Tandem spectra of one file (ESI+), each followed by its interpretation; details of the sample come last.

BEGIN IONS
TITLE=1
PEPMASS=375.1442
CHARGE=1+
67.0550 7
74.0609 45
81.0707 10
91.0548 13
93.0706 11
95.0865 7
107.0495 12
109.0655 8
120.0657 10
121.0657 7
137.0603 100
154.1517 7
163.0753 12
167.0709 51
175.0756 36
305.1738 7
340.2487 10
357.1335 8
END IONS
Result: Ion C20H23O7+, likely [M+H]+ of C20H22O7; structure open. Estimated probability 0.87. Elutes at 735 s.
Annotated peaks: 175.0756: C11H11O2+; 167.0709: C9H11O3+; 163.0753: C10H11O2+; 137.0603: C8H9O2+; 121.0657: C8H9O+; 109.0655: C7H9O+; 107.0495: C7H7O+; 95.0865: C7H11+; 93.0706: C7H9+; 91.0548: C7H7+; 81.0707: C6H9+; 67.0550: C5H7+

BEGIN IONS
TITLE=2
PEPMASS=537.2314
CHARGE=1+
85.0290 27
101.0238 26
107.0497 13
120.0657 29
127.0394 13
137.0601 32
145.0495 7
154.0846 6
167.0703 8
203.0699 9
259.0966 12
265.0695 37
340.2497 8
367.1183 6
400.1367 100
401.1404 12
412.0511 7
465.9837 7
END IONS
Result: By mass alone: 127.0394 C6H7O3+, 120.0657 C4H10NO3+, 107.0497 C7H7O+, 101.0238 C4H5O3+, 85.0290 C4H5O2+. Elutes at 737 s.

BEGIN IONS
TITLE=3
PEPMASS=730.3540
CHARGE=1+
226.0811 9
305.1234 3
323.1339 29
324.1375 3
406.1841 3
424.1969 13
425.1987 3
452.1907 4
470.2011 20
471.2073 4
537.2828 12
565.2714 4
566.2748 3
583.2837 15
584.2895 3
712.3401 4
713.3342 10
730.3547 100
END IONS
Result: Unknown. Elutes at 802 s.

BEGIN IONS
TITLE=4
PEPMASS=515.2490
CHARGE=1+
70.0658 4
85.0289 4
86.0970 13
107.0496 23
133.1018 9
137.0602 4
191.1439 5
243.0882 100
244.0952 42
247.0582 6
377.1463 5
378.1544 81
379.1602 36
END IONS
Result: By mass alone: 133.1018 C10H13+, 107.0496 C7H7O+, 86.0970 C5H12N+. Elutes at 738 s.

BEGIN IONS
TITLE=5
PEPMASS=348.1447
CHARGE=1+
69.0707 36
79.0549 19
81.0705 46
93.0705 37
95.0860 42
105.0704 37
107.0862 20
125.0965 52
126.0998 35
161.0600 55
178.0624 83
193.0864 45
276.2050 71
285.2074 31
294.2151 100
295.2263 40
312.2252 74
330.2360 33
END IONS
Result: Ion C18H22NO6+, likely [M+NH4]+ of C18H18O6; structure open. Estimated probability 0.93. Elutes at 782 s.
Annotated peaks: 193.0864: C11H13O3+; 178.0624: C10H10O3+•; 161.0600: C10H9O2+; 125.0965: C8H13O+; 107.0862: C8H11+; 105.0704: C8H9+; 95.0860: C7H11+; 93.0705: C7H9+; 81.0705: C6H9+; 79.0549: C6H7+; 69.0707: C5H9+

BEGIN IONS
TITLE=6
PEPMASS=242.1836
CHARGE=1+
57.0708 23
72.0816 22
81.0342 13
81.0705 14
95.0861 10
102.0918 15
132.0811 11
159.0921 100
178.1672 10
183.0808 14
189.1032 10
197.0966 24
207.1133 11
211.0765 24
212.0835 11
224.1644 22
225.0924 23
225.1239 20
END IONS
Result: Best ion formula, uncertain: C14H25O3+. What was isolated is the M+1 isotope of that ion. Elutes at 737 s.

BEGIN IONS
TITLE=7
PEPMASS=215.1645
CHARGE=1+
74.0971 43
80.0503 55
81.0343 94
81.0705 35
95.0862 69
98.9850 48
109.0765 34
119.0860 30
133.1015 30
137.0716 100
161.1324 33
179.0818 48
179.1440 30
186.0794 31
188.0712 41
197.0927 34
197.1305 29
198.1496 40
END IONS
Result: Losses from the precursor: 2 H2O to 179.1440, 3 H2O to 161.1324. By mass alone: 95.0862 C7H11+, 81.0705 C6H9+. Elutes at 759 s.

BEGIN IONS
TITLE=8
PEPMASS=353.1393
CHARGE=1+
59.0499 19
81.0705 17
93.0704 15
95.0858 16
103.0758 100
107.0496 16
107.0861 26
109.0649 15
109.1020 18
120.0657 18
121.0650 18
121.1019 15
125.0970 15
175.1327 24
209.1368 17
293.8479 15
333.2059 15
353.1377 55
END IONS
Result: Best ion formula, uncertain: C21H21O5+. This ion alone may not settle the call. Estimated probability 0.78. Elutes at 776 s.
Annotated peaks: 353.1377: precursor; 125.0970: C8H13O+; 121.1019: C9H13+; 121.0650: C8H9O+; 109.1020: C8H13+; 109.0649: C7H9O+; 107.0861: C8H11+; 107.0496: C7H7O+; 103.0758: C5H11O2+; 95.0858: C7H11+; 93.0704: C7H9+; 81.0705: C6H9+; 59.0499: C3H7O+

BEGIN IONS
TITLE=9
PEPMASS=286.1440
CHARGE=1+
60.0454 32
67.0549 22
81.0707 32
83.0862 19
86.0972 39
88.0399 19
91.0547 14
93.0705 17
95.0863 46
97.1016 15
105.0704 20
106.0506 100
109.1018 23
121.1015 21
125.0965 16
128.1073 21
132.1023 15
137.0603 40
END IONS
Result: Best ion formula, uncertain: C17H20NO3+. Estimated probability 0.79. Elutes at 802 s.
Annotated peaks: 137.0603: C8H9O2+; 132.1023: C6H14NO2+; 128.1073: C7H14NO+; 125.0965: C8H13O+; 121.1015: C9H13+; 109.1018: C8H13+; 106.0506: C3H8NO3+; 105.0704: C8H9+; 97.1016: C7H13+; 95.0863: C7H11+; 93.0705: C7H9+; 91.0547: C7H7+; 88.0399: C3H6NO2+; 86.0972: C5H12N+; 83.0862: C6H11+; 81.0707: C6H9+; 67.0549: C5H7+; 60.0454: C2H6NO+

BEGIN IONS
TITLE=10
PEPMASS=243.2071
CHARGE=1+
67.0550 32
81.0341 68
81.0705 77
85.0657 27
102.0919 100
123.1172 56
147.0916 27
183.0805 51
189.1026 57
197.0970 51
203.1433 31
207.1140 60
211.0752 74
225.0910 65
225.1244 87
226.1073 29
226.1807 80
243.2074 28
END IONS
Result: Best ion formula, uncertain: C13H27N2O2+. Elutes at 785 s.

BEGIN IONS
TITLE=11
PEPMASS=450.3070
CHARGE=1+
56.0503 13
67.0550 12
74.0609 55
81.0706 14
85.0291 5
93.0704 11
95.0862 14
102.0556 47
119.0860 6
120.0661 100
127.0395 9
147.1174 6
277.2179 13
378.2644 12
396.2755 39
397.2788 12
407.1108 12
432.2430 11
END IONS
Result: Ion C22H44NO8+, likely [M+H]+ of C22H43NO8; structure open. Estimated probability 0.76. Elutes at 765 s.
Candidates for C22H43NO8 [M+H]+, with the chance of each: CCCCCC(O)C(O)CC(O)C(O)CCCCCCCC(=O)NC(C(=O)O)C(C)O (in silico), p=0.12; something else, p=0.88
Annotated peaks: 396.2755: C22H38NO5+; 147.1174: C11H15+; 127.0395: C6H7O3+; 120.0661: C4H10NO3+; 119.0860: C9H11+; 102.0556: C4H8NO2+; 95.0862: C7H11+; 93.0704: C7H9+; 85.0291: C4H5O2+; 81.0706: C6H9+; 74.0609: C3H8NO+; 67.0550: C5H7+; 56.0503: C3H6N+

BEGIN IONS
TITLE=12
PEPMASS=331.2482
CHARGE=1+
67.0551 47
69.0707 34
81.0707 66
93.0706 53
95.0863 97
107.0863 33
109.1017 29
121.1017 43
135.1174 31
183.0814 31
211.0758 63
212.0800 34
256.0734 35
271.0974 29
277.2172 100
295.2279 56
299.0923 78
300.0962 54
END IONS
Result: Ion C18H35O5+, likely [M+H]+ of C18H34O5; structure open. Estimated probability 0.77. Elutes at 785 s.
Annotated peaks: 295.2279: C18H31O3+; 277.2172: C18H29O2+; 135.1174: C10H15+; 121.1017: C9H13+; 109.1017: C8H13+; 107.0863: C8H11+; 95.0863: C7H11+; 93.0706: C7H9+; 81.0707: C6H9+; 69.0707: C5H9+; 67.0551: C5H7+

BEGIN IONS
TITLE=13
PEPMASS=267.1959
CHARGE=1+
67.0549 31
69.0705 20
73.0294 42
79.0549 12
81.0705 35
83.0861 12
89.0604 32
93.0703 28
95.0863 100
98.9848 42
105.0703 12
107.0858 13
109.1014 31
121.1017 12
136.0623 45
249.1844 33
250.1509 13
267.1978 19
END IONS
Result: Ion C16H27O3+, likely [M+H]+ of C16H26O3; structure open. Estimated probability 0.79. Elutes at 796 s.
Annotated peaks: 267.1978: precursor; 121.1017: C9H13+; 109.1014: C8H13+; 107.0858: C8H11+; 105.0703: C8H9+; 95.0863: C7H11+; 93.0703: C7H9+; 83.0861: C6H11+; 81.0705: C6H9+; 79.0549: C6H7+; 73.0294: C3H5O2+; 69.0705: C5H9+; 67.0549: C5H7+

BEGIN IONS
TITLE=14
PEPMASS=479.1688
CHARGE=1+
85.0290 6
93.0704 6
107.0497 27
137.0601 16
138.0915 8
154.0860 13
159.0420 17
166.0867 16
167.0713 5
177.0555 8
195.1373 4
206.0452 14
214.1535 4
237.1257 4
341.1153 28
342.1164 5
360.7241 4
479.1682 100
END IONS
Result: By mass alone: 167.0713 C9H11O3+, 107.0497 C7H7O+, 93.0704 C7H9+, 85.0290 C4H5O2+. Elutes at 759 s.

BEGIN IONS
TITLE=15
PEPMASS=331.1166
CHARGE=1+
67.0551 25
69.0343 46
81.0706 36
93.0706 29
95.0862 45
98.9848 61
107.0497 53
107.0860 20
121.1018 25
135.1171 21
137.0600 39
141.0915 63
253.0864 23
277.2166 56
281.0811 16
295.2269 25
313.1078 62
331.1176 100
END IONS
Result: Losses from the precursor: H2O to 313.1078. By mass alone: 141.0915 C8H13O2+, 135.1171 C10H15+, 121.1018 C9H13+, 107.0860 C8H11+, 107.0497 C7H7O+, 95.0862 C7H11+, 93.0706 C7H9+, 81.0706 C6H9+. Elutes at 772 s.

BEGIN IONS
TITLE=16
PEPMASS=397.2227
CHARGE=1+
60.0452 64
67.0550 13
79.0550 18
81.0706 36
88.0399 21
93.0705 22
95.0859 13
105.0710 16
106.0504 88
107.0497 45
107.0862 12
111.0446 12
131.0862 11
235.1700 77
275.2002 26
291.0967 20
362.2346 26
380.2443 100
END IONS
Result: Ion formula C21H33O7+; adduct and structure open. This scan alone may not settle the call. Elutes at 737 s.

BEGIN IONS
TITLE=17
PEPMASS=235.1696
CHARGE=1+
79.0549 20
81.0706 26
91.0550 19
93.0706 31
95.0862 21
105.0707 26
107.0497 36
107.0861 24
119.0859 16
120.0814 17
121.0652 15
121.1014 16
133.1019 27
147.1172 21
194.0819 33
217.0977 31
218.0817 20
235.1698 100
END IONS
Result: By mass alone: 147.1172 C11H15+, 133.1019 C10H13+, 121.1014 C9H13+, 121.0652 C8H9O+, 119.0859 C9H11+, 107.0861 C8H11+, 107.0497 C7H7O+, 105.0707 C8H9+, 95.0862 C7H11+, 93.0706 C7H9+, 91.0550 C7H7+, 81.0706 C6H9+, 79.0549 C6H7+. Elutes at 745 s.

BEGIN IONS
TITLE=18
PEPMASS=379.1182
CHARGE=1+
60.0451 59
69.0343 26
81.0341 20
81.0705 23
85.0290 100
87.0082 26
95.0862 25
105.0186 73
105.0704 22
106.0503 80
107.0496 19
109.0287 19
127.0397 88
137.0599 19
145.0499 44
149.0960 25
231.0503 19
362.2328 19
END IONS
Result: By mass alone: 145.0499 C6H9O4+, 127.0397 C6H7O3+, 109.0287 C6H5O2+, 107.0496 C7H7O+, 106.0503 C3H8NO3+, 105.0704 C8H9+, 105.0186 C3H5O4+, 95.0862 C7H11+, 87.0082 C3H3O3+, 85.0290 C4H5O2+, 81.0705 C6H9+, 81.0341 C5H5O+, 69.0343 C4H5O+, 60.0451 C2H6NO+. Elutes at 741 s.

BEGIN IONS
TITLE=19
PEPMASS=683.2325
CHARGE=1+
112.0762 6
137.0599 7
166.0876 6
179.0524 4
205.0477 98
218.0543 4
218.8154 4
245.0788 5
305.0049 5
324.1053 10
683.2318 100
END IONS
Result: By mass alone: 166.0876 C9H12NO2+, 112.0762 C6H10NO+. Elutes at 802 s.

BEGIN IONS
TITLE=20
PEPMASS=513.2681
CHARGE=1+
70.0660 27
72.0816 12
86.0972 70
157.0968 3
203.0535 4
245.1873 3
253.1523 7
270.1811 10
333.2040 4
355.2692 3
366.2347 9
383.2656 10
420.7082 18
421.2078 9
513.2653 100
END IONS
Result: By mass alone: 86.0972 C5H12N+, 72.0816 C4H10N+. Elutes at 750 s.

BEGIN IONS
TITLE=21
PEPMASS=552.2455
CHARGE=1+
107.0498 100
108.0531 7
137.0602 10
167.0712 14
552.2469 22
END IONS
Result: By mass alone: 167.0712 C9H11O3+, 107.0498 C7H7O+. Elutes at 787 s.

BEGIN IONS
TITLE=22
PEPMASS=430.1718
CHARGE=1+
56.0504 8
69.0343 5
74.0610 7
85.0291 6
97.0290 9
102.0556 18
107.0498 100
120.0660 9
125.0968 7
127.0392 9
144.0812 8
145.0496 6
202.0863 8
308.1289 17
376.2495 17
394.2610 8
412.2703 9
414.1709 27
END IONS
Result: Best ion formula, uncertain: C19H28NO10+. Estimated probability 0.78. Elutes at 756 s.
Annotated peaks: 145.0496: C6H9O4+; 144.0812: C10H10N+; 127.0392: C6H7O3+; 125.0968: C8H13O+; 120.0660: C4H10NO3+; 107.0498: C7H7O+; 102.0556: C4H8NO2+; 97.0290: C5H5O2+; 85.0291: C4H5O2+; 74.0610: C3H8NO+; 69.0343: C4H5O+; 56.0504: C3H6N+

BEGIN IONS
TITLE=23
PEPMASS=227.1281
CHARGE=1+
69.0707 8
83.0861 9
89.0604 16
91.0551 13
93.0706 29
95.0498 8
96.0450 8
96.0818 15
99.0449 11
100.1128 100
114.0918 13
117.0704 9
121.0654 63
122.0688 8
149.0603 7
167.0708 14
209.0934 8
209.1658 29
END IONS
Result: Best ion formula, uncertain: C12H19O4+. Elutes at 732 s.

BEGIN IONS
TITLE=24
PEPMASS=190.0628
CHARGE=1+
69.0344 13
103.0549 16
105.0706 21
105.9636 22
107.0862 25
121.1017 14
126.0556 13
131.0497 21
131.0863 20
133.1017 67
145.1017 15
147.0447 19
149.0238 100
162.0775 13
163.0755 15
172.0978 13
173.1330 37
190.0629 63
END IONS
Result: By mass alone: 149.0238 C8H5O3+, 126.0556 C6H8NO2+, 107.0862 C8H11+. Elutes at 805 s.

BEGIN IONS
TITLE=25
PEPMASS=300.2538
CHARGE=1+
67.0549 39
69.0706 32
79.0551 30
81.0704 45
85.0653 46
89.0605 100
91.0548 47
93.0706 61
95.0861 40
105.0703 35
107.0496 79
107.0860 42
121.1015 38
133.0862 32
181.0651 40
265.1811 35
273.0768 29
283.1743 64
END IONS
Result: Ion C17H34NO3+, likely [M+NH4]+ of C17H30O3; structure open. Estimated probability 0.88. Elutes at 766 s.
Annotated peaks: 121.1015: C9H13+; 107.0860: C8H11+; 107.0496: C7H7O+; 105.0703: C8H9+; 95.0861: C7H11+; 93.0706: C7H9+; 91.0548: C7H7+; 85.0653: C5H9O+; 81.0704: C6H9+; 79.0551: C6H7+; 69.0706: C5H9+; 67.0549: C5H7+

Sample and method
Source: Cyrtopodium glutiniferum
Acquired on: Q Exactive Plus
Preparation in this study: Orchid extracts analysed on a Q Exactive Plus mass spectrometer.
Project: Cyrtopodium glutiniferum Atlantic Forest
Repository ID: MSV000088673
